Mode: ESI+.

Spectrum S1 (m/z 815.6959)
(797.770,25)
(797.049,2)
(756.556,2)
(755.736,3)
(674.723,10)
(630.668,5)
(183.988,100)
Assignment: Best ion formula, uncertain: C47H96N2O6P+. This scan alone may not settle the call. It comes off at 66.3 min.

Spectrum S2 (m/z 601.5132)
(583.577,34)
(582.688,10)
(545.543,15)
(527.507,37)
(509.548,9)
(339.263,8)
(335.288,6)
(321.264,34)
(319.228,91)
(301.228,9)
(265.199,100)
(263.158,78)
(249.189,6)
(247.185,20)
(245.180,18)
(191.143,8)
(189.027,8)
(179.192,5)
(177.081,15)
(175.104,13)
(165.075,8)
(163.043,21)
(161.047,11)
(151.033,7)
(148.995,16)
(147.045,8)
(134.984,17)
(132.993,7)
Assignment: Best ion formula, uncertain: C39H69O4+. This scan alone may not settle the call. It comes off at 66.4 min.

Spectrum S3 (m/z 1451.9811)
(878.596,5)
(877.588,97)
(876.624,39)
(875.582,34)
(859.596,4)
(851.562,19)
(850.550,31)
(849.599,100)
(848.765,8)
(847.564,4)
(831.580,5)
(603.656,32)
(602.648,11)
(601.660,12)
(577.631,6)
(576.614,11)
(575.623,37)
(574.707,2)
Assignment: Best ion formula, uncertain: C79H146NaO17P2+. This scan alone may not settle the call. Some main peaks are unassigned, so the spectrum may be mixed. It comes off at 66.6 min.

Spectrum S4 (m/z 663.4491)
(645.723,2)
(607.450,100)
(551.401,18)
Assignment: Ion formula C42H64O4P+; adduct and structure open. This scan alone may not settle the call. Some main peaks are unassigned, so the spectrum may be mixed. It comes off at 66.7 min.

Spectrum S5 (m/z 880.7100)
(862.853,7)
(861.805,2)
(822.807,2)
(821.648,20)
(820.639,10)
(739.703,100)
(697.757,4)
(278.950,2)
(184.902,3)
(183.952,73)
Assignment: Best ion formula, uncertain: C52H99NO7P+. It comes off at 66.3 min.

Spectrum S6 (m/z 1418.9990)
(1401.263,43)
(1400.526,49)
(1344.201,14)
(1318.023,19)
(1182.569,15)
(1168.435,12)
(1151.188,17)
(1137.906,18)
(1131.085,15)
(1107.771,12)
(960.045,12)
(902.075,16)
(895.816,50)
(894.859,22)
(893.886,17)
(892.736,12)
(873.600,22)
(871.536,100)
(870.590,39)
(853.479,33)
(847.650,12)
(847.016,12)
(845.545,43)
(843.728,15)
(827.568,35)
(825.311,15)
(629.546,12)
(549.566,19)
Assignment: Best ion formula, uncertain: C77H146NO17P2+. This scan alone may not settle the call. Some main peaks are unassigned, so the spectrum may be mixed. It comes off at 66.1 min.

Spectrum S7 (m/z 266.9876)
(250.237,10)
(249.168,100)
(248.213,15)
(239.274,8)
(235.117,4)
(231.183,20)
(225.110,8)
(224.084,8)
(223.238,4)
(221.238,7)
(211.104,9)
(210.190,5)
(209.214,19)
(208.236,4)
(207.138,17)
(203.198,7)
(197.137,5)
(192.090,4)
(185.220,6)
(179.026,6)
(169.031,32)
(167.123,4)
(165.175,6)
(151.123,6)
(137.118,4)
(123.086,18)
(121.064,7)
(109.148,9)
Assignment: Likely inorganic or metal-containing ion. This scan alone may not settle the call. It comes off at 66.8 min.

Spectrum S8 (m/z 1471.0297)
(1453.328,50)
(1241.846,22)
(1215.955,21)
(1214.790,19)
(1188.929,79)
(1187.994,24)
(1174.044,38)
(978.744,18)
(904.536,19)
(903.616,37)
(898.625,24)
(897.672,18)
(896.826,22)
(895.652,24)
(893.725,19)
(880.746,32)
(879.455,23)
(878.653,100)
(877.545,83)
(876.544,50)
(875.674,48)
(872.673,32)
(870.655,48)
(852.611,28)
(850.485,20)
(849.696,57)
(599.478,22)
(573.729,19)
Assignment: Best ion formula, uncertain: C81H150NO17P2+. It comes off at 66.5 min.

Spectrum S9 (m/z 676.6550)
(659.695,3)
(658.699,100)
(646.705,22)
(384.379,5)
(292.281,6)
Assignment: Ion formula C44H86NO3+; adduct and structure open. This scan alone may not settle the call. Some main peaks are unassigned, so the spectrum may be mixed. It comes off at 66.3 min.

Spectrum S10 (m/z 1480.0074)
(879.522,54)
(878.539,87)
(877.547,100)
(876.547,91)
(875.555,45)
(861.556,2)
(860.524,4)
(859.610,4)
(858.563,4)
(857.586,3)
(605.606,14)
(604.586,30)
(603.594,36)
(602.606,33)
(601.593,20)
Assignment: Best ion formula, uncertain: C81H148NaO17P2+. The selected precursor is its M+2 isotope peak. It comes off at 66.8 min.

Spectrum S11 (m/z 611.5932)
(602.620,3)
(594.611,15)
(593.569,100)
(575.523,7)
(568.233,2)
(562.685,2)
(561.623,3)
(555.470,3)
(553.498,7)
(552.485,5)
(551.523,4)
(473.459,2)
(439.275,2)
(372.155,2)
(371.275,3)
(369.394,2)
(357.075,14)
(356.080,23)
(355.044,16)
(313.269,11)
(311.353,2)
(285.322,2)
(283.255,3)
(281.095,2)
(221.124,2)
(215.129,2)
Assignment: Best ion formula, uncertain: C39H79O4+. This scan alone may not settle the call. It comes off at 67.0 min.

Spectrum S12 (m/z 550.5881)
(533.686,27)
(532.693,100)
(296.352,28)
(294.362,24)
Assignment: Ion formula C37H76NO+; adduct and structure open. This scan alone may not settle the call. It comes off at 66.7 min.

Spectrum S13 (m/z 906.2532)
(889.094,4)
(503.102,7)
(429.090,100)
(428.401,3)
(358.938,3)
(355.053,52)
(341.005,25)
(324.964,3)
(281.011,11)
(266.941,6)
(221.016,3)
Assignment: Likely siloxane background ion. It comes off at 66.5 min.

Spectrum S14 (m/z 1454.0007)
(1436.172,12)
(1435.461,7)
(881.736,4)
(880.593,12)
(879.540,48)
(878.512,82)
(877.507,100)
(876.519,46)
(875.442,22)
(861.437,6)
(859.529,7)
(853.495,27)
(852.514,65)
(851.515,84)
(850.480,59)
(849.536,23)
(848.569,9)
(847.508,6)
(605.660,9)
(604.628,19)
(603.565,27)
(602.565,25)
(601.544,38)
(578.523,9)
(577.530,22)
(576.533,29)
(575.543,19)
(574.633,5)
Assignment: Best ion formula, uncertain: C81H147O17P2+. This ion alone may not settle the call. Some main peaks are unassigned, so the spectrum may be mixed. It comes off at 66.1 min.

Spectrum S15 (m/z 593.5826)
(593.584,100) "C39H77O3+ (precursor)"
(576.604,16)
(565.608,10)
(399.994,7)
(353.340,9) "C23H45O2+"
(327.337,9)
(325.310,6) "C21H41O2+"
(323.329,6) "C22H43O+"
(310.310,28)
(297.278,33) "C19H37O2+"
(295.298,13) "C20H39O+"
(267.268,14) "C18H35O+"
(257.247,20) "C16H33O2+"
(239.236,47) "C16H31O+"
(221.225,7) "C16H29+"
(165.163,6) "C12H21+"
(151.148,8) "C11H19+"
(141.163,7) "C10H21+"
(137.132,18) "C10H17+"
(127.148,9) "C9H19+"
(125.132,11) "C9H17+"
(123.116,35) "C9H15+"
(113.132,16) "C8H17+"
(111.116,22) "C8H15+"
(109.101,61) "C8H13+"
(99.116,22) "C7H15+"
(97.101,47) "C7H13+"
(95.085,66) "C7H11+"
Assignment: Best ion formula, uncertain: C39H77O3+. This scan alone may not settle the call. It comes off at 66.9 min.

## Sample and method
Source: Homo sapiens
Mass spectrometer: LTQ Orbitrap Velos
Study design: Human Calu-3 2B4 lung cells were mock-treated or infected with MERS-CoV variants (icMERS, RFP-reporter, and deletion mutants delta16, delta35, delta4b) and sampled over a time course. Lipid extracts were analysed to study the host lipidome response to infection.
Run details: material: Calu-3 2B4 cells; treatment: MERS-CoV delta16 mutant infection; method: lipidomics, positive mode; time: 0 hours
Study: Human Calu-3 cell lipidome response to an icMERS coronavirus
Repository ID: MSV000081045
